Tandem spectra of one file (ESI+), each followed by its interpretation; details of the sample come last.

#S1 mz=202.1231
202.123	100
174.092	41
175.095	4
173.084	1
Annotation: [M+H]+ of C13H15NO; best candidate, uncertain: 6-ethoxy-2,4-dimethylquinoline, CCOc1ccc2nc(C)cc(C)c2c1. Estimated probability 0.67. Elutes at 0.0 min.
Possible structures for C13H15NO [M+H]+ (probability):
- 6-ethoxy-2,4-dimethylquinoline, CCOc1ccc2nc(C)cc(C)c2c1 0.67
- something else 0.33

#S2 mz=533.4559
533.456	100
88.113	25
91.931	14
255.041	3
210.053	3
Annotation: Ion formula C32H62NaO4+; adduct and structure open. This ion alone may not settle the call. Elutes at 0.0 min.

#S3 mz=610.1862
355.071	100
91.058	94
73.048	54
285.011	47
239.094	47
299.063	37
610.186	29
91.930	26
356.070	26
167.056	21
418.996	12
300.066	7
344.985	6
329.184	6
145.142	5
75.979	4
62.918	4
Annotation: Likely siloxane background ion. Estimated probability 0.95. Elutes at 0.1 min.

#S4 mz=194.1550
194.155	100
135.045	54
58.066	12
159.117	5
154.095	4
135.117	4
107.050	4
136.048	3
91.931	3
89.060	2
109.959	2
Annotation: Likely formula C12H19NO ([M+H]+, ion C12H20NO+). Elutes at 0.1 min.

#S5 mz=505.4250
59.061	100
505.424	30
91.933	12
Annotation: Ion formula C30H58NaO4+; adduct and structure open. This ion alone may not settle the call. Much of the strong signal is not assigned to this ion. Elutes at 0.1 min.

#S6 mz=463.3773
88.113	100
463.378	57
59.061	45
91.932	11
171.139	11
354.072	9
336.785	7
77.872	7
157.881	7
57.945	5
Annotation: Ion formula C27H52NaO4+; adduct and structure open. This ion alone may not settle the call. Much of the strong signal is not assigned to this ion. Elutes at 0.1 min.

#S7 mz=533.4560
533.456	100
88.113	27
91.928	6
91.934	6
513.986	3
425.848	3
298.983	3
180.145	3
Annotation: Ion formula C32H62NaO4+; adduct and structure open. This ion alone may not settle the call. Elutes at 0.2 min.

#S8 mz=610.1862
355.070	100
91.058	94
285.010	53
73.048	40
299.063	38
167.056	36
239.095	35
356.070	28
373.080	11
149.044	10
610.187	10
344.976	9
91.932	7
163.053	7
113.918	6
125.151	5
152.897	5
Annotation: Likely siloxane background ion. Estimated probability 0.95. Elutes at 0.2 min.

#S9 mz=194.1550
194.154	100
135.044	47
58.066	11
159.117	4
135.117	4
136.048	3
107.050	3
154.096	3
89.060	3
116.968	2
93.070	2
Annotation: Likely formula C12H19NO ([M+H]+, ion C12H20NO+). Elutes at 0.2 min.

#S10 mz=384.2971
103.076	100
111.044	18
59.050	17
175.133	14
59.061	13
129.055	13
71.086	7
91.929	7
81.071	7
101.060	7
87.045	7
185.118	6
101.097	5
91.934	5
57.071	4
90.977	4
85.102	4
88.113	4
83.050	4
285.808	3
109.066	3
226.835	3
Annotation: Assigned ions: 111.044 C6H7O2+, 103.076 C5H11O2+, 59.050 C3H7O+. Tentative composition C18H42NO7+. Estimated probability 0.53. Elutes at 0.3 min.
Possible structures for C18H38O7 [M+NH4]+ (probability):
- COCCOCC(COCCOC)(COCCOC)COC(C)(C)C 0.04
- CCCCOCCOCCOCOCOCCOCCOCCCC (in silico) 0.04
- CCCCCOCCOCCOCCOCCOCCOCCOC 0.04
- something else 0.88

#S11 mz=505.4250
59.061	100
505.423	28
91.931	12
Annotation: Ion formula C30H58NaO4+; adduct and structure open. This ion alone may not settle the call. Much of the strong signal is not assigned to this ion. Elutes at 0.3 min.

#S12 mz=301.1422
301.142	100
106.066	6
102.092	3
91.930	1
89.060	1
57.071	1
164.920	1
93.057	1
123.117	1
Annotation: Low-mass fragments fit 106.066 C7H8N+, 89.060 C4H9O2+, 57.071 C4H9+. Commonly read as 89.060 (polyethylene glycol unit), though other structures fit. Elutes at 0.3 min.

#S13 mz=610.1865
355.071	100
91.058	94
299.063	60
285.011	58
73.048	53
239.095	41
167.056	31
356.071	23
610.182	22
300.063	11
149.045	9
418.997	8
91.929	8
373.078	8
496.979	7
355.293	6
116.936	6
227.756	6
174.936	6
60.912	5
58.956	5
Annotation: Likely siloxane background ion. Estimated probability 0.95. Elutes at 0.4 min.

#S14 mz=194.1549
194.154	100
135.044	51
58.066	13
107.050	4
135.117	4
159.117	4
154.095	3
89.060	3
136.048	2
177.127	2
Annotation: Likely formula C12H19NO ([M+H]+, ion C12H20NO+). Elutes at 0.4 min.

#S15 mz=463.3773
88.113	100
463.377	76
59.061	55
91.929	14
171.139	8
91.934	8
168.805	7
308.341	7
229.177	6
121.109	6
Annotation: Ion formula C27H52NaO4+; adduct and structure open. This ion alone may not settle the call. Much of the strong signal is not assigned to this ion. Elutes at 0.4 min.

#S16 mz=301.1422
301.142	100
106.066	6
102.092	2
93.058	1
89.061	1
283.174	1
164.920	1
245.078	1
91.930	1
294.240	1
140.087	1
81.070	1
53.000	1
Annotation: Tentative composition C16H22NaO4+. This spectrum alone may not be enough to confirm it. Elutes at 0.5 min.

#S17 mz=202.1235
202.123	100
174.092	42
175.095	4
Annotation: [M+H]+ of C13H15NO; best candidate, uncertain: 6-ethoxy-2,4-dimethylquinoline, CCOc1ccc2nc(C)cc(C)c2c1. Likely class: Quinolines and derivatives. Estimated probability 0.67. Elutes at 0.5 min.
Possible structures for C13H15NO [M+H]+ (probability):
- 6-ethoxy-2,4-dimethylquinoline, CCOc1ccc2nc(C)cc(C)c2c1 0.67
- something else 0.33

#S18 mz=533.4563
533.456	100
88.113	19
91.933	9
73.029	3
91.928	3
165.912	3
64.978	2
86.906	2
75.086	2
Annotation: Ion formula C32H62NaO4+; adduct and structure open. This ion alone may not settle the call. Elutes at 0.5 min.

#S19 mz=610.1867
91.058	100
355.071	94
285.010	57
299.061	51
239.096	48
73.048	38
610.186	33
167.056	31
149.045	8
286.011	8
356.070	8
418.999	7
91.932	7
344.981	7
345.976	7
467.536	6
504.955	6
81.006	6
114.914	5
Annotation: Likely siloxane background ion. Estimated probability 0.95. Elutes at 0.5 min.

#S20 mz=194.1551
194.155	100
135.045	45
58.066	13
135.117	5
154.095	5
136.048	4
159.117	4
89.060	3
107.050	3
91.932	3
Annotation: Likely formula C12H19NO ([M+H]+, ion C12H20NO+). Elutes at 0.5 min.

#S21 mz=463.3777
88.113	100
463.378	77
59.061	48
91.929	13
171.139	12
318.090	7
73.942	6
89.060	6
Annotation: Ion formula C27H52NaO4+; adduct and structure open. This ion alone may not settle the call. Much of the strong signal is not assigned to this ion. Elutes at 0.6 min.

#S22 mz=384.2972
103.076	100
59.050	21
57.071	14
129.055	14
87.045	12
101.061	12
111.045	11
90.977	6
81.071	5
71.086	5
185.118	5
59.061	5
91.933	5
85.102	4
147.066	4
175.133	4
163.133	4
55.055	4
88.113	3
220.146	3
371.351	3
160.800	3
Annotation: Fragments: 129.055 C6H9O3+, 103.076 C5H11O2+, 59.050 C3H7O+, 57.071 C4H9+. Tentative composition C18H42NO7+. Estimated probability 0.53. Elutes at 0.6 min.
Possible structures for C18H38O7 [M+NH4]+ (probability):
- COCCOCC(COCCOC)(COCCOC)COC(C)(C)C 0.04
- CCCCOCCOCCOCOCOCCOCCOCCCC (in silico) 0.04
- CCCCCOCCOCCOCCOCCOCCOCCOC 0.04
- something else 0.88

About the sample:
Source: Homo sapiens
Acquired on: Q-Exactive
Preparation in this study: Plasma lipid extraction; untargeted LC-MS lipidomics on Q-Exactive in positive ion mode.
This injection: clinical group: normal control; method: positive mode LC-MS, Q-Exactive; material: plasma
Study: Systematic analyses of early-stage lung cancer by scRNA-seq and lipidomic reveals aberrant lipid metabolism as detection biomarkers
